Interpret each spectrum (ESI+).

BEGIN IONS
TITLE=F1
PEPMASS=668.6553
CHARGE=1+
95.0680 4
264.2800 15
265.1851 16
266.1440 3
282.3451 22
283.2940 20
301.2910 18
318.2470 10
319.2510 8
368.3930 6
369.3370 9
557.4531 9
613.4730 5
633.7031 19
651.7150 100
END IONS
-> Tentative composition C42H86NO4+. Some main peaks are unassigned, so the spectrum may be mixed. Retention 32.2 min.

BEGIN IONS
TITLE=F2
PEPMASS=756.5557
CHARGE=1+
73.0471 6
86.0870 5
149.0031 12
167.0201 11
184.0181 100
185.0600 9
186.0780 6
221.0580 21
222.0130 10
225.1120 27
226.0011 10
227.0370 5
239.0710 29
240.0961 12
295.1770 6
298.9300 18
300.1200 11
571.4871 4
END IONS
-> Tentative composition C42H79NO8P+. A better scan would help confirm this. Some main peaks are unassigned, so the spectrum may be mixed. Retention 32.3 min.

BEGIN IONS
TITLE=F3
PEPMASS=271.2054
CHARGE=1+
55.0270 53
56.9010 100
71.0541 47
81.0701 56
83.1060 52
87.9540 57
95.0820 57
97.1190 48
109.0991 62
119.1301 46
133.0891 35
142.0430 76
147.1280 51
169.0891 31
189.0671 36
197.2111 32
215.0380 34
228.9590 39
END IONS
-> No confident match or formula. Retention 32.3 min.

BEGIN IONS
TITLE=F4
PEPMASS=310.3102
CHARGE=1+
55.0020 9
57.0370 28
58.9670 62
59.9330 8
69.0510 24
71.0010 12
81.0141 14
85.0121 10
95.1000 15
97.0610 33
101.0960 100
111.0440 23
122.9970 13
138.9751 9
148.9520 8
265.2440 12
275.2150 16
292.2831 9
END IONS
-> Tentative composition C20H40NO+. Some main peaks are unassigned, so the spectrum may be mixed. Retention 32.2 min.

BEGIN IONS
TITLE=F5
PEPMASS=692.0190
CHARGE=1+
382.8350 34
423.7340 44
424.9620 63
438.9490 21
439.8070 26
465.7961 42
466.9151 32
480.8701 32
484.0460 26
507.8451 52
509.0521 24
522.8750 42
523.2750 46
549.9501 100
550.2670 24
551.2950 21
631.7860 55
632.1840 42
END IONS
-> Reads as inorganic or metal-containing ion. Retention 32.3 min.

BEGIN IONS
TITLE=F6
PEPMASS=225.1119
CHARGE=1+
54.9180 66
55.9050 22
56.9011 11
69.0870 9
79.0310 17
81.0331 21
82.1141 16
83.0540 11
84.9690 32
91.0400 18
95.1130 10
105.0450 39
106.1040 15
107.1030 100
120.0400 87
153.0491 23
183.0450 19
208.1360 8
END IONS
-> Composition C12H17O4+; not identified further. A better scan would help confirm this. Some main peaks are unassigned, so the spectrum may be mixed. Retention 32.2 min.

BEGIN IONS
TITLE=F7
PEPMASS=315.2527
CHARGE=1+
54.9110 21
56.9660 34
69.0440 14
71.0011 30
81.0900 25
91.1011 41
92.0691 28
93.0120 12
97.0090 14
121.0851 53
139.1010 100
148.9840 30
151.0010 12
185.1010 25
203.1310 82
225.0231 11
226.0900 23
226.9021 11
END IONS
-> Tentative composition C18H35O4+. Some main peaks are unassigned, so the spectrum may be mixed. Retention 32.2 min.

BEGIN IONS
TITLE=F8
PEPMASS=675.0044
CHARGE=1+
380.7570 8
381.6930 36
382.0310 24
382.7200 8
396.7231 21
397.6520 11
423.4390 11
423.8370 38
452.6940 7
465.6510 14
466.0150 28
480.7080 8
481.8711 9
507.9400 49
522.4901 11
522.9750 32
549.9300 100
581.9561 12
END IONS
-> Reads as inorganic or metal-containing ion. Retention 32.2 min.

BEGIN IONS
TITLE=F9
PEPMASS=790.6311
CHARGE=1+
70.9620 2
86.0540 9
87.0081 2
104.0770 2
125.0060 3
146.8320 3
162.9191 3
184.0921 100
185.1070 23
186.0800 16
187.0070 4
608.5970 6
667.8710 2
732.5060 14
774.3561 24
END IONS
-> Tentative composition C44H89NO8P+. Some main peaks are unassigned, so the spectrum may be mixed. Retention 32.2 min.

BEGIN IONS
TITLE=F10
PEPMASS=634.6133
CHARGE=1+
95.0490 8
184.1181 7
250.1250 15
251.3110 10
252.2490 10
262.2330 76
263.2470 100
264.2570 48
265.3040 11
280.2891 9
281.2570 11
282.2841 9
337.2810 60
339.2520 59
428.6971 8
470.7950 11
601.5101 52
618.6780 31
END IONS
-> Composition C41H80NO3+; not identified further. A better scan would help confirm this. Some main peaks are unassigned, so the spectrum may be mixed. Retention 32.2 min.

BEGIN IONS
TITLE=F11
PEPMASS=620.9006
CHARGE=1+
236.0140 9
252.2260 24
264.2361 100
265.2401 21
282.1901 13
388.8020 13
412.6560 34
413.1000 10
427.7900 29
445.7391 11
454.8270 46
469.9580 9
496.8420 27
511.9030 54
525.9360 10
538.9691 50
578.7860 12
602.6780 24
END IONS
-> Reads as inorganic or metal-containing ion. Retention 32.2 min.

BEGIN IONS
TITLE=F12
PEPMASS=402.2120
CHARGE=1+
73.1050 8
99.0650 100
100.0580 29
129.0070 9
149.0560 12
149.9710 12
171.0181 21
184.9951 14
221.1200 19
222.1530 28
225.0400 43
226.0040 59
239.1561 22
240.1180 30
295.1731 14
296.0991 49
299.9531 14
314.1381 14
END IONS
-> Reads as siloxane background ion. A better scan would help confirm this. Retention 32.2 min.

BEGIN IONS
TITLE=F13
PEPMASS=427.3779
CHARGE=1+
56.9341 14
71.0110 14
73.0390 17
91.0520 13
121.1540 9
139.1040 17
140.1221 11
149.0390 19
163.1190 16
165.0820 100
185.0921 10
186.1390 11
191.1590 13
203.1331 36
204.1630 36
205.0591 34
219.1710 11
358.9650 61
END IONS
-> Composition C26H51O4+; not identified further. A better scan would help confirm this. Some main peaks are unassigned, so the spectrum may be mixed. Retention 32.2 min.

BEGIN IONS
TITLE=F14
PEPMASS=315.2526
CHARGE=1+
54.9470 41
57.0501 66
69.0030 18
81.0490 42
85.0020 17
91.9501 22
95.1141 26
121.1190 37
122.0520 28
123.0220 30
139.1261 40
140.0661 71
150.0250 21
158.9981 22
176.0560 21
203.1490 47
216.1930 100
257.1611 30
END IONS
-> Composition C18H35O4+; not identified further. A better scan would help confirm this. Some main peaks are unassigned, so the spectrum may be mixed. Retention 32.2 min.

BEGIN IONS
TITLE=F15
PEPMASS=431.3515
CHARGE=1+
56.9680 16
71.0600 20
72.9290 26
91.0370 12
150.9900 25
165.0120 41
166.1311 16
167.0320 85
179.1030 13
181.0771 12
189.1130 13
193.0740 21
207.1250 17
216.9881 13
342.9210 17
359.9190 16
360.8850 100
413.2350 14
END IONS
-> Tentative composition C28H47O3+. A better scan would help confirm this. Some main peaks are unassigned, so the spectrum may be mixed. Retention 32.2 min.

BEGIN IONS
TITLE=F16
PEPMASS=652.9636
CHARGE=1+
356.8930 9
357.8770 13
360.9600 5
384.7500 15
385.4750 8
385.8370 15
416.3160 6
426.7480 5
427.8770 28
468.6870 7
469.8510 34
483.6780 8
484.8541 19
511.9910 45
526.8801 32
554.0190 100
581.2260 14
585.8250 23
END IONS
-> Reads as inorganic or metal-containing ion. Retention 32.2 min.

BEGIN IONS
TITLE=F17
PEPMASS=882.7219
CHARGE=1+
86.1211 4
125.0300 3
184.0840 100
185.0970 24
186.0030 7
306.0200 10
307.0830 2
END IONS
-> Tentative composition C52H99NO7P+. The selected precursor is its M+2 isotope peak. Retention 32.2 min.

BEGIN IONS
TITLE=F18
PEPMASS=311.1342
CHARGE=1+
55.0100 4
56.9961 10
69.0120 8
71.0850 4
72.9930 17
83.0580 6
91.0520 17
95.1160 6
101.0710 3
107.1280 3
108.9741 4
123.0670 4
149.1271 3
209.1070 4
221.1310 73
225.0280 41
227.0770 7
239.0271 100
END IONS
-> Reads as siloxane background ion. A better scan would help confirm this. Retention 32.2 min.

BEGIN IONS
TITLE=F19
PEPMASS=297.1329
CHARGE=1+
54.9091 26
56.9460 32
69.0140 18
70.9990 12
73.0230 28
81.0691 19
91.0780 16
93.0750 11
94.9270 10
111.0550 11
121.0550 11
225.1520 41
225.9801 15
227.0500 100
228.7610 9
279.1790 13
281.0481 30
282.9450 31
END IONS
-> Not annotated. Retention 32.2 min.

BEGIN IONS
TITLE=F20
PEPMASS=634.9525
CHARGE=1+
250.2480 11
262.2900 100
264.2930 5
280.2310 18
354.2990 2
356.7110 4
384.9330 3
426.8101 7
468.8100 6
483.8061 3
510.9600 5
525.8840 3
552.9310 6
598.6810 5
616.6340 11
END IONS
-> Reads as inorganic or metal-containing ion. A better scan would help confirm this. Retention 32.2 min.

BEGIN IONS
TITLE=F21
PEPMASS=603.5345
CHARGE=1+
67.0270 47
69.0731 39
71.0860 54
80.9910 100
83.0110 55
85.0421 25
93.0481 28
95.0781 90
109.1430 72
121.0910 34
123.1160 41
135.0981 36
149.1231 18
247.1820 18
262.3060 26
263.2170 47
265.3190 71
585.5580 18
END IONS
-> Tentative composition C39H71O4+. Retention 32.2 min.

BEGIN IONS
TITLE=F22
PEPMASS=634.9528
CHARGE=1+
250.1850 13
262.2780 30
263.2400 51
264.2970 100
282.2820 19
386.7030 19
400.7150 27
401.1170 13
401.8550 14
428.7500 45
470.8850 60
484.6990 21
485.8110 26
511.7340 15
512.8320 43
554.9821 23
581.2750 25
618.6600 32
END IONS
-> Reads as inorganic or metal-containing ion. A better scan would help confirm this. Retention 32.3 min.

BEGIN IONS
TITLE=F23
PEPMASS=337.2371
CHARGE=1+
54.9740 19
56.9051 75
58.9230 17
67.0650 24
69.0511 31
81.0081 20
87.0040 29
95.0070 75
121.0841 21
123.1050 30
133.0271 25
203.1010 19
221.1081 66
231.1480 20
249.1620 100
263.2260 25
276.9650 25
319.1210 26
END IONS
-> Tentative composition C20H33O4+. Some main peaks are unassigned, so the spectrum may be mixed. Retention 32.2 min.

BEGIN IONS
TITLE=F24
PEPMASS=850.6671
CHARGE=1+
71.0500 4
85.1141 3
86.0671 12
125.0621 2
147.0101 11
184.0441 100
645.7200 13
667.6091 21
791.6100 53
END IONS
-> Tentative composition C50H93NO7P+. A better scan would help confirm this. Retention 32.2 min.

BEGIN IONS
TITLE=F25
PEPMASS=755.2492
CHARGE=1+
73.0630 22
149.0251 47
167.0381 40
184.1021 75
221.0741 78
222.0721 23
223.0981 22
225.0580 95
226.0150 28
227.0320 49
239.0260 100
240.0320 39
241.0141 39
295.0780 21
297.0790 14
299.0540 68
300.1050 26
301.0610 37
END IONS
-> Reads as siloxane background ion. A better scan would help confirm this. Retention 32.2 min.

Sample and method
Sample origin: Homo sapiens
Mass spectrometer: Orbitrap Eclipse
Method: MS/MS in quadrupole linear ion trap
Material: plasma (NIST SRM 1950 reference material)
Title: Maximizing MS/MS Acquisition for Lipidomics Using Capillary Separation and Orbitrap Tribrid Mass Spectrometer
Tags: lipidomics, nanoLC, tribrid instrument
